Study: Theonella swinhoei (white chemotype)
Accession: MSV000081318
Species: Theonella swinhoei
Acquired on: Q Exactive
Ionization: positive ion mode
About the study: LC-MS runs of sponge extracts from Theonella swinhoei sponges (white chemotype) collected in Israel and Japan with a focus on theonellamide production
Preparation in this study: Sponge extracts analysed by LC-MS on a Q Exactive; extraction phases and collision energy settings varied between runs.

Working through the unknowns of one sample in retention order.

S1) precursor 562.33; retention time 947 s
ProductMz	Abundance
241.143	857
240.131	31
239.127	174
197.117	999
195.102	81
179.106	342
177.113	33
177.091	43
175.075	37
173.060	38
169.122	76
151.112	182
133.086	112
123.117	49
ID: Unknown.

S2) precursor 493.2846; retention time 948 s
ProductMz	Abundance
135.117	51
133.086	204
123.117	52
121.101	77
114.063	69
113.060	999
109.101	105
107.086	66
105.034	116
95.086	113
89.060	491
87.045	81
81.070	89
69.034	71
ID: By mass alone: 135.117 C10H15+, 123.117 C9H15+, 121.101 C9H13+, 113.060 C6H9O2+, 109.101 C8H13+, 107.086 C8H11+, 95.086 C7H11+, 89.060 C4H9O2+, 87.045 C4H7O2+, 81.070 C6H9+, 69.034 C4H5O+.

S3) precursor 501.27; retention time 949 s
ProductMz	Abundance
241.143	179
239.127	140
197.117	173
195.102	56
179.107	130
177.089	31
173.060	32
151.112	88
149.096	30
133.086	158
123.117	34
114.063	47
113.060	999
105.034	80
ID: By mass alone: 113.060 C6H9O2+.

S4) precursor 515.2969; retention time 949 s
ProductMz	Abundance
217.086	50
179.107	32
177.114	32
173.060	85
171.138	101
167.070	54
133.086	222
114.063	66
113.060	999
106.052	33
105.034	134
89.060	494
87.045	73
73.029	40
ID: By mass alone: 113.060 C6H9O2+, 89.060 C4H9O2+, 87.045 C4H7O2+.

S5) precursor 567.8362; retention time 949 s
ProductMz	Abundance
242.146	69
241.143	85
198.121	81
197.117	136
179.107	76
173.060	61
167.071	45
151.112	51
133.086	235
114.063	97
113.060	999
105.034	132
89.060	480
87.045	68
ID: By mass alone: 113.060 C6H9O2+, 89.060 C4H9O2+, 87.045 C4H7O2+.

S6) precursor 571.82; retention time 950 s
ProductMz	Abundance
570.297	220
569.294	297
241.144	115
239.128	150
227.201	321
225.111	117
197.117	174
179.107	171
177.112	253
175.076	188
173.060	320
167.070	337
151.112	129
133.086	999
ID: No confident match or formula.

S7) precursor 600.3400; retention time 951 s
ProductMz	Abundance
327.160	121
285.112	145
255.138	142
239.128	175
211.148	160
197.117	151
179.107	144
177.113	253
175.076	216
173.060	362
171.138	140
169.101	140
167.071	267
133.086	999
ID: By mass alone: 169.101 C13H13+.

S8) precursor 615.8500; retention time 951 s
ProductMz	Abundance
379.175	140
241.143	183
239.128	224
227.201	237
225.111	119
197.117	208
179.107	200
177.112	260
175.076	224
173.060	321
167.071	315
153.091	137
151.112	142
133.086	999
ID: Unassigned.
